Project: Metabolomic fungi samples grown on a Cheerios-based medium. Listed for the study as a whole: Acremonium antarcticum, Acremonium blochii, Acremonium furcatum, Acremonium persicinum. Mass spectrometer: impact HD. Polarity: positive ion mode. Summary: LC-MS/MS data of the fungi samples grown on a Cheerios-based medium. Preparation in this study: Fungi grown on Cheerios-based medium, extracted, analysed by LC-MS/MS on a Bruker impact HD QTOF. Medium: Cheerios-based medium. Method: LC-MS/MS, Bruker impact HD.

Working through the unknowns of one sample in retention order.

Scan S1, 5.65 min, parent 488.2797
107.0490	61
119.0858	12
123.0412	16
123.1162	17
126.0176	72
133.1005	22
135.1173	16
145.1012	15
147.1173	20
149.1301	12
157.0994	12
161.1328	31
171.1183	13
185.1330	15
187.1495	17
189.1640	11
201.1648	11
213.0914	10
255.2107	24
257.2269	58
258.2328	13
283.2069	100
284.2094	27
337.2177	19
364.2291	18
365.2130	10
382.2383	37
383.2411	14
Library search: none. No confident formula. Fragments with one fitting formula: 161.1328 C12H17+, 147.1173 C11H15+, 145.1012 C11H13+, 135.1173 C10H15+, 133.1005 C10H13+, 123.1162 C9H15+, 119.0858 C9H11+.

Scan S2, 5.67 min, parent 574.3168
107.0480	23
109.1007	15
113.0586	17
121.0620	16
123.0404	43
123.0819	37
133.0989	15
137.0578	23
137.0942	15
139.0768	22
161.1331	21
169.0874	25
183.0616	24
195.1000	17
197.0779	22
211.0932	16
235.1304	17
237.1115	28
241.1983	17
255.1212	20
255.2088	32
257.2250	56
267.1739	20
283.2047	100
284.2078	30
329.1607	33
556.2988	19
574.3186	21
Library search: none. No confident formula. Fragments with one fitting formula: 161.1331 C12H17+, 109.1007 C8H13+.

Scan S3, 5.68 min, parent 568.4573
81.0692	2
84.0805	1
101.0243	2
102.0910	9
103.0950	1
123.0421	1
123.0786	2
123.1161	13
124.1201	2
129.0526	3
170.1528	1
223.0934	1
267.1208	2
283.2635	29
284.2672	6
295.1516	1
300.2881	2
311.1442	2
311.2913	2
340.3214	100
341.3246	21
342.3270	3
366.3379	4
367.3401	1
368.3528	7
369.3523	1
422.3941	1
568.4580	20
C33H62NO6+; most likely C33H61NO6 as [M+H]+. No structure assigned. A better scan would help confirm this.
Peak formulas, by exact mass: m/z 102.0910 C5H12NO+; m/z 123.1161 C9H15+; m/z 283.2635 C18H35O2+; m/z 340.3214 C21H42NO2+; m/z 368.3528 C23H46NO2+; m/z 568.4580 C33H62NO6+ (precursor)
Chance of each structure for C33H61NO6 [M+H]+: CCCCCCCCCCCCCCCCCC(=O)OCCN1C(C)(C)CC(OC(=O)CCC(=O)O)CC1(C)C (in silico): 15%; other: 85%

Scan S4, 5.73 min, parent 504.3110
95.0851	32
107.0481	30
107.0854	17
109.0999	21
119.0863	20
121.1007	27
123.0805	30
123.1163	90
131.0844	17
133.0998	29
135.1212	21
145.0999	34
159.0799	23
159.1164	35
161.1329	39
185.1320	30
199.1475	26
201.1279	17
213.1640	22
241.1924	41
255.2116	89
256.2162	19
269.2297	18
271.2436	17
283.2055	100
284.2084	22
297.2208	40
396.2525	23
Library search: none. No confident formula. Fragments with one fitting formula: 161.1329 C12H17+, 159.1164 C12H15+, 123.1163 C9H15+, 121.1007 C9H13+, 119.0863 C9H11+, 107.0854 C8H11+, 95.0851 C7H11+.

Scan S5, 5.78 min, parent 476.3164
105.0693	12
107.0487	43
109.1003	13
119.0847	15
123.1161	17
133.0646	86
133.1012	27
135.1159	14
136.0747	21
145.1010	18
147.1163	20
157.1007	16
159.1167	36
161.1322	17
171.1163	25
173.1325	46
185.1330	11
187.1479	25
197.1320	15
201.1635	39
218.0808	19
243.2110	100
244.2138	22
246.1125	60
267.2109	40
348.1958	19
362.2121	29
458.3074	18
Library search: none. Formula candidates: C31H42NO3+ (96% of fragment height); C28H46NO3S+ (96% of fragment height). If right, neutral C31H41NO3, [M+H]+. Assuming C31H42NO3+: fragments: 458.3074 C31H40NO2+, 362.2121 C24H28NO2+, 348.1958 C23H26NO2+, 267.2109 C20H27+, 246.1125 C14H16NO3+, 243.2110 C18H27+, 218.0808 C12H12NO3+, 201.1635 C15H21+, 197.1320 C15H17+, 187.1479 C14H19+, 185.1330 C14H17+, 173.1325 C13H17+, 171.1163 C13H15+, 161.1322 C12H17+, 159.1167 C12H15+, 157.1007 C12H13+, 147.1163 C11H15+, 145.1010 C11H13+, 136.0747 C8H10NO+, 135.1159 C10H15+, 133.1012 C10H13+, 133.0646 C9H9O+, 123.1161 C9H15+, 119.0847 C9H11+, 109.1003 C8H13+, 107.0487 C7H7O+, 105.0693 C8H9+. Neutral losses: H2O to 458.3074.

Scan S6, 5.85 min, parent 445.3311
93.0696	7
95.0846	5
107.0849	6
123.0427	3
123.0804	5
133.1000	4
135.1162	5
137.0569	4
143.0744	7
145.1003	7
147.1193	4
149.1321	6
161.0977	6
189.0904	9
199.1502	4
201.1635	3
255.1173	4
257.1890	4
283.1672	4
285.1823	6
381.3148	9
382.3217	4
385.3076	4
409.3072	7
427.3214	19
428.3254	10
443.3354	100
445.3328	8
C28H45O4+; most likely C28H44O4 as [M+H]+. No structure assigned. Much of the strong signal is not assigned to this ion.

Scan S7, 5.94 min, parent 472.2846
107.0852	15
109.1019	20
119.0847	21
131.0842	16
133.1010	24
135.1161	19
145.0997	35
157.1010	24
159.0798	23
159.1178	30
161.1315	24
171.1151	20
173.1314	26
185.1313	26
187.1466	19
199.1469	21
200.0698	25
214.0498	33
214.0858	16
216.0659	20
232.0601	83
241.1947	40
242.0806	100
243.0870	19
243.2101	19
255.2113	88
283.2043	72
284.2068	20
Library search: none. Formula candidates: C23H42N3O5S+ (100% of fragment height). Fragments with one fitting formula: 157.1010 C12H13+, 133.1010 C10H13+, 109.1019 C8H13+, 107.0852 C8H11+.

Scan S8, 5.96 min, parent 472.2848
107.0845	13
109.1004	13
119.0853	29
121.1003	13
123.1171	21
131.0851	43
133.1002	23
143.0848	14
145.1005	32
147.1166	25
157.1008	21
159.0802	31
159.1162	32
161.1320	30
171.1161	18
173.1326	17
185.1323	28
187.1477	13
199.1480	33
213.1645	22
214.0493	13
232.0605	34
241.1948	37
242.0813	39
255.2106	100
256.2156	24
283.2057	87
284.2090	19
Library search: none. Formula candidates: C23H42N3O5S+ (100% of fragment height). Fragments with one fitting formula: 173.1326 C13H17+, 161.1320 C12H17+, 159.1162 C12H15+, 157.1008 C12H13+, 147.1166 C11H15+, 145.1005 C11H13+, 131.0851 C10H11+, 123.1171 C9H15+, 119.0853 C9H11+.

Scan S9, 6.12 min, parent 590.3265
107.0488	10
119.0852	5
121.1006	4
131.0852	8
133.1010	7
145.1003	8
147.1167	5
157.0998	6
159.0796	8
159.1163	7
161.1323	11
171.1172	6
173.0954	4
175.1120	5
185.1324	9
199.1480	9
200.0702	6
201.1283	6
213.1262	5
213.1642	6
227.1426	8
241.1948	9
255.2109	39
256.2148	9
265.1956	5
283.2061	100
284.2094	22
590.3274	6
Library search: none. No confident formula. Fragments with one fitting formula: 171.1172 C13H15+, 161.1323 C12H17+, 159.1163 C12H15+, 133.1010 C10H13+, 131.0852 C10H11+.

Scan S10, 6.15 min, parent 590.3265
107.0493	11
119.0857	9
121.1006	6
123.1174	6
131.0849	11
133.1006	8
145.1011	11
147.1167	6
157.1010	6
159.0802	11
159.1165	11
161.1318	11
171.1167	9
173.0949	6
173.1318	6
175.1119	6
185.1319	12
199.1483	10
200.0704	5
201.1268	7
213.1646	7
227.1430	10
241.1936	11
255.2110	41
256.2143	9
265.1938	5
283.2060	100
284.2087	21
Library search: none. No confident formula. Fragments with one fitting formula: 171.1167 C13H15+, 161.1318 C12H17+, 159.1165 C12H15+, 157.1010 C12H13+, 147.1167 C11H15+, 145.1011 C11H13+, 133.1006 C10H13+, 131.0849 C10H11+, 123.1174 C9H15+, 121.1006 C9H13+, 119.0857 C9H11+.

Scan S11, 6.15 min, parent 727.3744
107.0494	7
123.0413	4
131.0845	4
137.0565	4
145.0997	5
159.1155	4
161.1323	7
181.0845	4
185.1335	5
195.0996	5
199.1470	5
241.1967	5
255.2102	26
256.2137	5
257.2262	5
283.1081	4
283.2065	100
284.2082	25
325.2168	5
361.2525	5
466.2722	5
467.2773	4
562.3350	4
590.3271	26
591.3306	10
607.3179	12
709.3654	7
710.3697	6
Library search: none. Formula candidates: C46H51N2O6+ (97% of fragment height). Fragments with one fitting formula: 161.1323 C12H17+.

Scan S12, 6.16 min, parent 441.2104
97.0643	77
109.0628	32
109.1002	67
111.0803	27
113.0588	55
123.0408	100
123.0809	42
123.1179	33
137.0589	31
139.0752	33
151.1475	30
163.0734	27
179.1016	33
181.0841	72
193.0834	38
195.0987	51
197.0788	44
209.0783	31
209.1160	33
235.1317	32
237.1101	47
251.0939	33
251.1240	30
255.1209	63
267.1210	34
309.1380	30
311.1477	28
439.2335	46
C20H34NaO9+; most likely C20H34O9 as [M+Na]+. No structure assigned. A better scan would help confirm this.
Peak formulas, by exact mass: m/z 97.0643 C6H9O+; m/z 109.0628 C5H10NaO+; m/z 109.1002 C8H13+; m/z 111.0803 C7H11O+; m/z 113.0588 C6H9O2+; m/z 137.0589 C8H9O2+; m/z 139.0752 C8H11O2+; m/z 151.1475 C11H19+; m/z 163.0734 C8H12NaO2+; m/z 193.0834 C9H14NaO3+; m/z 195.0987 C9H16NaO3+; m/z 209.0783 C9H14NaO4+; m/z 251.1240 C12H20NaO4+ (C8H14O5 lost)

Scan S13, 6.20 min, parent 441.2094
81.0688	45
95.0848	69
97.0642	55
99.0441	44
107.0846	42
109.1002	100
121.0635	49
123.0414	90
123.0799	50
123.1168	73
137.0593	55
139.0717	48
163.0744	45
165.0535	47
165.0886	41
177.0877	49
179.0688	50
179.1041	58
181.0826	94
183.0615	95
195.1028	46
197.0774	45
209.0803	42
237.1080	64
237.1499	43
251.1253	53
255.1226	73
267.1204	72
C20H34NaO9+; most likely C20H34O9 as [M+Na]+. No structure assigned. A better scan would help confirm this.
Peak formulas, by exact mass: m/z 81.0688 C6H9+; m/z 95.0848 C7H11+; m/z 97.0642 C6H9O+; m/z 99.0441 C5H7O2+; m/z 107.0846 C8H11+; m/z 109.1002 C8H13+; m/z 121.0635 C8H9O+; m/z 123.1168 C9H15+; m/z 137.0593 C8H9O2+; m/z 139.0717 C6H12NaO2+; m/z 163.0744 C10H11O2+; m/z 165.0535 C9H9O3+; m/z 165.0886 C8H14NaO2+; m/z 177.0877 C9H14NaO2+; m/z 179.1041 C9H16NaO2+; m/z 181.0826 C8H14NaO3+; m/z 183.0615 C7H12NaO4+; m/z 197.0774 C8H14NaO4+; m/z 209.0803 C11H13O4+; m/z 237.1080 C11H18NaO4+; m/z 237.1499 C14H21O3+; m/z 255.1226 C13H19O5+ (C7H15NaO4 lost)

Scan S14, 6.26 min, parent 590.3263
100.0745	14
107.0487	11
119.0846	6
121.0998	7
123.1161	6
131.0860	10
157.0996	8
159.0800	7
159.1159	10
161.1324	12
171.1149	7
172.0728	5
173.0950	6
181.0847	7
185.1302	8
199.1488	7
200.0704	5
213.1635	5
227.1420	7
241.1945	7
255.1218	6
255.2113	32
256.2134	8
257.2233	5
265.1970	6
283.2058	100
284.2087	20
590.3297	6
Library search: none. No confident formula. Fragments with one fitting formula: 161.1324 C12H17+, 131.0860 C10H11+.

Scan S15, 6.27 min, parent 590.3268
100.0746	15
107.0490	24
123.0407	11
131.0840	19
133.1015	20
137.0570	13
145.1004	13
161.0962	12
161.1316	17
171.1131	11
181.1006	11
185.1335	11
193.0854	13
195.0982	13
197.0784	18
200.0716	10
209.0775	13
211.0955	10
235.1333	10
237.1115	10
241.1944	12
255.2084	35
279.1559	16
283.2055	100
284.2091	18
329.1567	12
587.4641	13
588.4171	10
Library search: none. No confident formula. Fragments with one fitting formula: 145.1004 C11H13+, 133.1015 C10H13+.

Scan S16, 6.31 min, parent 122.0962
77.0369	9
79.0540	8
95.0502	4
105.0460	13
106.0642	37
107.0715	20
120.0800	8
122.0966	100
C8H12N+; most likely C8H11N as [M+H]+. No structure assigned.
Peak formulas, by exact mass: m/z 79.0540 C6H7+ (C2H5N lost); m/z 106.0642 C7H8N+ (CH4 lost); m/z 122.0966 C8H12N+ (precursor)
Chance of each structure for C8H11N [M+H]+: 2,4,6-Trimethylpyridine, Cc1cc(C)nc(C)c1: 21%; 3,5-Xylidine, Cc1cc(C)cc(N)c1: 4%; 2,3-Xylidine, Cc1cccc(N)c1C: 3%; 2,4-Dimethylaniline, Cc1ccc(N)c(C)c1: 3%; other: 69%

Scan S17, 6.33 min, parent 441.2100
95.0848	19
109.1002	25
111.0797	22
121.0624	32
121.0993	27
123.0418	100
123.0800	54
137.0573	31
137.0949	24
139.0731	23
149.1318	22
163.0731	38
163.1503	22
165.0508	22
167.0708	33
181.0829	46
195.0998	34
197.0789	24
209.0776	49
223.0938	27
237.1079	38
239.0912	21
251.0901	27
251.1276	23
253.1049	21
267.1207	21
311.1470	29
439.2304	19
C20H34NaO9+; most likely C20H34O9 as [M+Na]+. No structure assigned. A better scan would help confirm this.
Peak formulas, by exact mass: m/z 95.0848 C7H11+; m/z 109.1002 C8H13+; m/z 111.0797 C7H11O+; m/z 121.0624 C6H10NaO+; m/z 137.0573 C6H10NaO2+; m/z 137.0949 C9H13O+; m/z 139.0731 C6H12NaO2+; m/z 149.1318 C11H17+; m/z 163.0731 C8H12NaO2+; m/z 165.0508 C7H10NaO3+; m/z 167.0708 C9H11O3+; m/z 181.0829 C8H14NaO3+; m/z 209.0776 C9H14NaO4+; m/z 223.0938 C10H16NaO4+; m/z 237.1079 C11H18NaO4+; m/z 239.0912 C12H15O5+; m/z 251.0901 C11H16NaO5+ (C9H18O4 lost); m/z 251.1276 C14H19O4+ (C6H15NaO5 lost)

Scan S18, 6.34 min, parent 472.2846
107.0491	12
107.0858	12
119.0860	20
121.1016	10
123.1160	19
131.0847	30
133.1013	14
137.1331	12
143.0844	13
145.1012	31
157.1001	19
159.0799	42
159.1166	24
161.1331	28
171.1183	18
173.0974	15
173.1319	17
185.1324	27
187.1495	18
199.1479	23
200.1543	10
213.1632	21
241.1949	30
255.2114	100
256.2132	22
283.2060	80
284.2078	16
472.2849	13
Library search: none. No confident formula. Fragments with one fitting formula: 173.1319 C13H17+, 161.1331 C12H17+, 159.1166 C12H15+, 145.1012 C11H13+, 137.1331 C10H17+, 133.1013 C10H13+, 121.1016 C9H13+, 119.0860 C9H11+, 107.0858 C8H11+.

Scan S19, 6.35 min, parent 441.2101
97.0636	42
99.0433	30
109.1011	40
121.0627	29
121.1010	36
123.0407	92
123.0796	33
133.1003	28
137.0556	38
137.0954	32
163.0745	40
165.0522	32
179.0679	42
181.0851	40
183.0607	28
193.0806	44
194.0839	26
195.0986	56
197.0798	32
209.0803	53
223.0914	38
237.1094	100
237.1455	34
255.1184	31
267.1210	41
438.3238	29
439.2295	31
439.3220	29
C20H34NaO9+; most likely C20H34O9 as [M+Na]+. No structure assigned. A better scan would help confirm this.
Peak formulas, by exact mass: m/z 97.0636 C6H9O+; m/z 99.0433 C5H7O2+; m/z 109.1011 C8H13+; m/z 121.0627 C6H10NaO+; m/z 121.1010 C9H13+; m/z 133.1003 C10H13+; m/z 137.0954 C9H13O+; m/z 163.0745 C10H11O2+; m/z 165.0522 C7H10NaO3+; m/z 179.0679 C8H12NaO3+; m/z 181.0851 C10H13O3+; m/z 195.0986 C9H16NaO3+; m/z 197.0798 C10H13O4+; m/z 209.0803 C11H13O4+; m/z 237.1094 C11H18NaO4+; m/z 237.1455 C12H22NaO3+; m/z 255.1184 C11H20NaO5+ (C9H14O4 lost)
